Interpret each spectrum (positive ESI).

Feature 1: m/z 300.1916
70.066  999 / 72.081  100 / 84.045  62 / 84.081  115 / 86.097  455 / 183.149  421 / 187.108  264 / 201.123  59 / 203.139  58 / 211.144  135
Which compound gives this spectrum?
C14H26N3O4+; most likely C14H25N3O4 as [M+H]+. No structure assigned. Observed at 35 s.
Structure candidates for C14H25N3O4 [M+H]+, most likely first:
16% Ile-Pro-Ala, CCC(C)C(N)C(=O)N1CCCC1C(=O)NC(C)C(=O)O
11% Leu-Pro-Ala, CC(C)CC(N)C(=O)N1CCCC1C(=O)NC(C)C(=O)O
73% none of these
Assigned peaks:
70.066 C4H8N+
72.081 C4H10N+
84.045 C4H6NO+
84.081 C5H10N+
86.097 C5H12N+
183.149 C10H19N2O+
187.108 C8H15N2O3+
201.123 C9H17N2O3+
203.139 C9H19N2O3+
211.144 C11H19N2O2+

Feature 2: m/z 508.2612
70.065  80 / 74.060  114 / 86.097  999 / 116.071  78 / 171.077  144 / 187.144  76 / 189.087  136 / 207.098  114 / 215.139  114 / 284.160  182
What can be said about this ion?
C20H38N5O10+; most likely C20H37N5O10 as [M+H]+. No structure assigned. Observed at 28 s.
Assigned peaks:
70.065 C4H8N+
74.060 C3H8NO+
86.097 C5H12N+
116.071 C5H10NO2+
171.077 C7H11N2O3+
187.144 C9H19N2O2+
189.087 C7H13N2O4+
207.098 C7H15N2O5+
215.139 C10H19N2O3+
284.160 C13H22N3O4+

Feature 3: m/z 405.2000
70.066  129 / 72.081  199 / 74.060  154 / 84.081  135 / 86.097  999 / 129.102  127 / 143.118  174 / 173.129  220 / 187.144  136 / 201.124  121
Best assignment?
C16H29N4O8+; most likely C16H28N4O8 as [M+H]+. No structure assigned. Observed at 32 s.
Assigned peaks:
70.066 C4H8N+
72.081 C4H10N+
74.060 C3H8NO+
84.081 C5H10N+
86.097 C5H12N+
143.118 C7H15N2O+
173.129 C8H17N2O2+
187.144 C9H19N2O2+
201.124 C9H17N2O3+

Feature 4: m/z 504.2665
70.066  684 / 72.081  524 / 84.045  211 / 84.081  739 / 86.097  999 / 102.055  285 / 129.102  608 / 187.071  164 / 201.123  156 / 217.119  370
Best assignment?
C21H38N5O9+; most likely C21H37N5O9 as [M+H]+. No structure assigned. Observed at 35 s.
Assigned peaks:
70.066 C4H8N+
72.081 C4H10N+
84.045 C4H6NO+
84.081 C5H10N+
86.097 C5H12N+
102.055 C4H8NO2+
187.071 C7H11N2O4+
201.123 C9H17N2O3+
217.119 C9H17N2O4+

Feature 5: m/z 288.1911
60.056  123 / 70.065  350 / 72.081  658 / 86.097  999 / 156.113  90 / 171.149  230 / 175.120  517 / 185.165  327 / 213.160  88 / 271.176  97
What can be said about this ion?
C13H26N3O4+; most likely C13H25N3O4 as [M+H]+. No structure assigned. A better scan would help confirm this. Observed at 28 s.
Assigned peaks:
70.065 C4H8N+
72.081 C4H10N+
86.097 C5H12N+
156.113 C7H14N3O+
171.149 C9H19N2O+
185.165 C10H21N2O+
213.160 C11H21N2O2+

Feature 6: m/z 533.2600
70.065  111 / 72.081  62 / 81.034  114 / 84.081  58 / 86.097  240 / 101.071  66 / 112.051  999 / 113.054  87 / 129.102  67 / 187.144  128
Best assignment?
Tentatively H-Thr-Phe-OH, CC(O)C(N)C(=O)NC(Cc1ccccc1)C(=O)O or a related isomer (C13H18N2O4, [2M+H]+). This ion alone may not settle the call. Observed at 32 s.
Assigned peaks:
70.065 C4H8N+
72.081 C4H10N+
81.034 C5H5O+
84.081 C5H10N+
86.097 C5H12N+
101.071 C4H9N2O+
112.051 C4H6N3O+
187.144 C9H19N2O2+

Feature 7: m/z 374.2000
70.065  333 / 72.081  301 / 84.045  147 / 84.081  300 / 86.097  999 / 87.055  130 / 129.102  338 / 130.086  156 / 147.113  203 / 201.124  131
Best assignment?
Low-mass fragments fit 147.113 C6H15N2O2+, 130.086 C6H12NO2+, 87.055 C3H7N2O+, 86.097 C5H12N+, 84.081 C5H10N+, 84.045 C4H6NO+, 72.081 C4H10N+, 70.065 C4H8N+. Often a marker: 86.097 (leucine or isoleucine immonium), 84.081 (lysine or pipecolate immonium), 70.065 (proline immonium); isomers are possible. No formula scored well. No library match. Observed at 33 s.

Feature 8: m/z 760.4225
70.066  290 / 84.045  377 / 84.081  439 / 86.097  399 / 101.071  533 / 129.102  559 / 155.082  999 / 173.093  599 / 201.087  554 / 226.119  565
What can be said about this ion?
C32H58N9O12+; most likely C32H57N9O12 as [M+H]+. No structure assigned. Observed at 31 s.
Assigned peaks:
70.066 C4H8N+
84.045 C4H6NO+
84.081 C5H10N+
86.097 C5H12N+
101.071 C4H9N2O+
155.082 C7H11N2O2+
173.093 C7H13N2O3+
201.087 C8H13N2O4+
226.119 C10H16N3O3+

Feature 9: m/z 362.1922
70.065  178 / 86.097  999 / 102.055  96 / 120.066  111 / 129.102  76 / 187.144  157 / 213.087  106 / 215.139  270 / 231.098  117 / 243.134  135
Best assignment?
Tentatively Leu-Thr-Glu, CC(C)CC(N)C(=O)NC(C(=O)NC(CCC(=O)O)C(=O)O)C(C)O or a related isomer (C15H27N3O7, [M+H]+). Class: Polypeptides. Observed at 31 s.
Structure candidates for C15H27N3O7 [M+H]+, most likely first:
9% Leu-Glu-Thr, CC(C)CC(N)C(=O)NC(CCC(=O)O)C(=O)NC(C(=O)O)C(C)O
5% Ile-Glu-Thr, CCC(C)C(N)C(=O)NC(CCC(=O)O)C(=O)NC(C(=O)O)C(C)O
4% Leu-Thr-Glu, CC(C)CC(N)C(=O)NC(C(=O)NC(CCC(=O)O)C(=O)O)C(C)O
82% none of these
Assigned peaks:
70.065 C4H8N+
86.097 C5H12N+
102.055 C4H8NO2+
120.066 C4H10NO3+
187.144 C9H19N2O2+
213.087 C9H13N2O4+
215.139 C10H19N2O3+
231.098 C9H15N2O5+
243.134 C11H19N2O4+

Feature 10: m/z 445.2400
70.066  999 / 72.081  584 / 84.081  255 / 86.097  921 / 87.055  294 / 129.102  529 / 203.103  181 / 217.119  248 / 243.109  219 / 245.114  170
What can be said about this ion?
C18H33N6O7+; most likely C18H32N6O7 as [M+H]+. No structure assigned. A better scan would help confirm this. Observed at 33 s.
Structure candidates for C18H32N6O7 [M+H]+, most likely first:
10% CC(N)C(=O)NC(CC(N)=O)C(=O)NC(C(=O)NC(C)C(=O)NC(C)C(=O)O)C(C)C (in silico)
90% none of these
Assigned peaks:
70.066 C4H8N+
72.081 C4H10N+
84.081 C5H10N+
86.097 C5H12N+
87.055 C3H7N2O+
203.103 C8H15N2O4+
217.119 C9H17N2O4+
243.109 C9H15N4O4+
245.114 C10H17N2O5+

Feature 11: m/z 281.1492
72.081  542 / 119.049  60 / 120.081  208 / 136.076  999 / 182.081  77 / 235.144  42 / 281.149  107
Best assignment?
Tentatively Val-Tyr, CC(C)C(N)C(=O)NC(Cc1ccc(O)cc1)C(=O)O or a related isomer (C14H20N2O4, [M+H]+). Observed at 32 s.
Structure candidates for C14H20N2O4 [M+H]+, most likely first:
22% Val-Tyr, CC(C)C(N)C(=O)NC(Cc1ccc(O)cc1)C(=O)O
5% Tyrosyl-Valine, CC(C)C(NC(=O)C(N)Cc1ccc(O)cc1)C(=O)O
73% none of these
Assigned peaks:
72.081 C4H10N+
119.049 C8H7O+
120.081 C8H10N+
136.076 C8H10NO+
182.081 C9H12NO3+
235.144 C13H19N2O2+
281.149 C14H21N2O4+ (precursor)

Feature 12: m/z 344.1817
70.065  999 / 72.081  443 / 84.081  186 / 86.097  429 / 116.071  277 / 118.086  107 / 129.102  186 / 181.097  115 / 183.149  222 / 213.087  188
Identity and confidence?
Tentatively Glu-Val-Pro, CC(C)C(NC(=O)C(N)CCC(=O)O)C(=O)N1CCCC1C(=O)O or a related isomer (C15H25N3O6, [M+H]+). Class: Carboxylic acids and derivatives. Observed at 30 s.
Structure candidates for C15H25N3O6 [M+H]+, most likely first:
55% Glu-Val-Pro, CC(C)C(NC(=O)C(N)CCC(=O)O)C(=O)N1CCCC1C(=O)O
4% Val-Glu-Pro, CC(C)C(N)C(=O)NC(CCC(=O)O)C(=O)N1CCCC1C(=O)O
4% Pro-Glu-Val, CC(C)C(NC(=O)C(CCC(=O)O)NC(=O)C1CCCN1)C(=O)O
37% none of these
Assigned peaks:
70.065 C4H8N+
72.081 C4H10N+
84.081 C5H10N+
86.097 C5H12N+
116.071 C5H10NO2+
118.086 C5H12NO2+
181.097 C9H13N2O2+
183.149 C10H19N2O+
213.087 C9H13N2O4+

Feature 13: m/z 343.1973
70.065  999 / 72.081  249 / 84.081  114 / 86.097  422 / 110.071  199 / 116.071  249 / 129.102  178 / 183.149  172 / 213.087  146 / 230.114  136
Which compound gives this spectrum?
Tentatively Leu-Asn-Pro, CC(C)CC(N)C(=O)NC(CC(N)=O)C(=O)N1CCCC1C(=O)O or a related isomer (C15H26N4O5, [M+H]+). Observed at 31 s.
Structure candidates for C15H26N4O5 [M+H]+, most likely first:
12% Leu-Asn-Pro, CC(C)CC(N)C(=O)NC(CC(N)=O)C(=O)N1CCCC1C(=O)O
6% Ile-Asn-Pro, CCC(C)C(N)C(=O)NC(CC(N)=O)C(=O)N1CCCC1C(=O)O
82% none of these
Assigned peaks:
70.065 C4H8N+
72.081 C4H10N+
84.081 C5H10N+
86.097 C5H12N+
110.071 C5H8N3+
116.071 C5H10NO2+
183.149 C10H19N2O+
213.087 C9H13N2O4+
230.114 C9H16N3O4+

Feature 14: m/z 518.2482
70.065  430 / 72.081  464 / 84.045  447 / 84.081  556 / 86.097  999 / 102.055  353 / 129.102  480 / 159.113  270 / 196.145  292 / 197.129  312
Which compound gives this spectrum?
Low-mass fragments fit 159.113 C7H15N2O2+, 102.055 C4H8NO2+, 86.097 C5H12N+, 84.081 C5H10N+, 84.045 C4H6NO+, 72.081 C4H10N+, 70.065 C4H8N+. Often a marker: 86.097 (leucine or isoleucine immonium), 84.081 (lysine or pipecolate immonium), 84.045 (glutamate or glutamine fragment); isomers are possible. No formula scored well. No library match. Observed at 35 s.

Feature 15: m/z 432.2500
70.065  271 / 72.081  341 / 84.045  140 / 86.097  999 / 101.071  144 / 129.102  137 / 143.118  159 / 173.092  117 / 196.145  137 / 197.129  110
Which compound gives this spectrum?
Ranked ion formulas (unconfirmed): C23H34N3O5+ (score 0.79, explains 100%). If right, neutral C23H33N3O5, [M+H]+. Under C23H34N3O5+: assigned ions: 197.129 C10H17N2O2+, 196.145 C10H18N3O+, 173.092 C7H13N2O3+, 143.118 C7H15N2O+, 101.071 C4H9N2O+, 86.097 C5H12N+, 84.045 C4H6NO+, 72.081 C4H10N+, 70.065 C4H8N+. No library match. Observed at 33 s.

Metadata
Organism: Mus musculus
MS platform: Q Exactive
Material: jejunum
Extract: methanol-water (1:1)
Method: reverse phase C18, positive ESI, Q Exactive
Dataset: ABX 3D Mouse Plates 1-16
MassIVE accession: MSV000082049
